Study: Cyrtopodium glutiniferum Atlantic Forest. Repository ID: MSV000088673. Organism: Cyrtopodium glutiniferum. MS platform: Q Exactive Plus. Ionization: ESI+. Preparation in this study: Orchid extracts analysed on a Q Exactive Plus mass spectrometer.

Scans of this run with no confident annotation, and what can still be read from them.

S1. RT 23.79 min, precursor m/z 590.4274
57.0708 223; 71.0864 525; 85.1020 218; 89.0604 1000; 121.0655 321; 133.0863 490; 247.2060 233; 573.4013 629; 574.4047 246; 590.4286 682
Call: Tentatively CCCCCCCCCc1ccc(OCCOCCOCCOCCOCCOCCOCCOCCO)cc1 or a related isomer (C31H56O9, [M+NH4]+). Likely class: Phenol ethers.
Peaks:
590.4286 C31H60NO9+ precursor
573.4013 C31H57O9+
247.2060 C17H27O+
121.0655 C8H9O+
85.1020 C6H13+
71.0864 C5H11+
57.0708 C4H9+
Possible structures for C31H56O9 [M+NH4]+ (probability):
CCCCCCCCCc1ccc(OCCOCCOCCOCCOCCOCCOCCOCCO)cc1, p=42%
CCCCCCC(C)(C)c1ccc(OCCOCCOCCOCCOCCOCCOCCOCCO)cc1, p=7%
CCC(C)CCC(CC)c1ccc(OCCOCCOCCOCCOCCOCCOCCOCCO)cc1, p=3%
not listed, p=48%

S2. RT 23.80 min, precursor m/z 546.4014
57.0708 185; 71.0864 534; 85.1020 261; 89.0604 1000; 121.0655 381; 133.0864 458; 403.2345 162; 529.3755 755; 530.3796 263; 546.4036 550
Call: Tentatively CCCCCCCCCc1ccc(OCCOCCOCCOCCOCCOCCOCCO)cc1 (C29H52O8, [M+NH4]+). Likely class: Phenol ethers.
Peaks:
546.4036 C29H56NO8+ precursor
529.3755 C29H53O8+
403.2345 C20H35O8+
121.0655 C8H9O+
85.1020 C6H13+
71.0864 C5H11+
57.0708 C4H9+
Possible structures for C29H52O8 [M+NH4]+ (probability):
CCCCCCCCCc1ccc(OCCOCCOCCOCCOCCOCCOCCO)cc1, p=55%
CCCCCCC(C)(C)c1ccc(OCCOCCOCCOCCOCCOCCOCCO)cc1, p=9%
CCC(C)CCC(CC)c1ccc(OCCOCCOCCOCCOCCOCCOCCO)cc1, p=4%
not listed, p=32%

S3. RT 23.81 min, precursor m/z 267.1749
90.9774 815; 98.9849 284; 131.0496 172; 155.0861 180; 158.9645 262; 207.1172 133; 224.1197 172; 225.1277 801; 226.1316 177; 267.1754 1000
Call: Best ion formula, uncertain: C19H23O+. This spectrum alone may not be enough to confirm it.

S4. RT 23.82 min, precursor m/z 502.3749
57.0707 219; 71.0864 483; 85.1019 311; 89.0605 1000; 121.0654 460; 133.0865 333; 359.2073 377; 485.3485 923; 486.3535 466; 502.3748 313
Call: Tentatively CCCCCCCCCc1ccc(OCCOCCOCCOCCOCCOCCO)cc1 or a related isomer (C27H48O7, [M+NH4]+).
Peaks:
502.3748 C27H52NO7+ precursor
485.3485 C27H49O7+
359.2073 C18H31O7+
121.0654 C8H9O+
85.1019 C6H13+
71.0864 C5H11+
57.0707 C4H9+
Possible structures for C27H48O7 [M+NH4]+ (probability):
CCCCCCC(C)(C)c1ccc(OCCOCCOCCOCCOCCOCCO)cc1, p=21%
CCCCCCCCCc1ccc(OCCOCCOCCOCCOCCOCCO)cc1, p=14%
not listed, p=65%

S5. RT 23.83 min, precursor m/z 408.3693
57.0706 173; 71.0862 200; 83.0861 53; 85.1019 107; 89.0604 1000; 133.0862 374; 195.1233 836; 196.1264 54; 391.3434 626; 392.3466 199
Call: Tentatively 2-[2-[2-(2-tetradecoxyethoxy)ethoxy]ethoxy]ethanol, CCCCCCCCCCCCCCOCCOCCOCCOCCO or a related isomer (C22H46O5, [M+NH4]+). Likely class: Organooxygen compounds.
Peaks:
391.3434 C22H47O5+
195.1233 C8H19O5+
85.1019 C6H13+
83.0861 C6H11+
71.0862 C5H11+
57.0706 C4H9+
Possible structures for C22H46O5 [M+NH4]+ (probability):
2-[2-[2-(2-tetradecoxyethoxy)ethoxy]ethoxy]ethanol, CCCCCCCCCCCCCCOCCOCCOCCOCCO, p=69%
not listed, p=31%

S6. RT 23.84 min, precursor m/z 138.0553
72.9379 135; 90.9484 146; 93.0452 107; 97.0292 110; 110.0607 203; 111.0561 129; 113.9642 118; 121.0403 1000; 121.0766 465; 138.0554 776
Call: Best ion formula, uncertain: C7H8NO2+. Some main peaks are unassigned, so the spectrum may be mixed.

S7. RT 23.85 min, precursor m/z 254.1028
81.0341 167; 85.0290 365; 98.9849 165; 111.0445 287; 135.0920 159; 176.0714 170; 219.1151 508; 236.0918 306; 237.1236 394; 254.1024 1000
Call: C12H16NO5+; most likely C12H15NO5 as [M+H]+. No structure assigned. A better scan would help confirm this.
Peaks:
254.1024 C12H16NO5+ precursor
176.0714 C10H10NO2+
111.0445 C6H7O2+
85.0290 C4H5O2+
81.0341 C5H5O+

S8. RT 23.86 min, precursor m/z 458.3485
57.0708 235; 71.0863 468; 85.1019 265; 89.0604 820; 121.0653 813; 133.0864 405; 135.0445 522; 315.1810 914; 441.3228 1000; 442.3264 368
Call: Tentatively CCCCCCC(C)(C)c1ccc(OCCOCCOCCOCCOCCO)cc1 or a related isomer (C25H44O6, [M+NH4]+). Likely class: Benzene and substituted derivatives.
Peaks:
441.3228 C25H45O6+
315.1810 C16H27O6+
135.0445 C8H7O2+
121.0653 C8H9O+
85.1019 C6H13+
71.0863 C5H11+
57.0708 C4H9+
Possible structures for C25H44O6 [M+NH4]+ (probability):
CCCCCCC(C)(C)c1ccc(OCCOCCOCCOCCOCCO)cc1, p=40%
CCCCCCCCCc1ccc(OCCOCCOCCOCCOCCO)cc1, p=12%
CCC(C)CCC(CC)c1ccc(OCCOCCOCCOCCOCCO)cc1, p=3%
not listed, p=45%
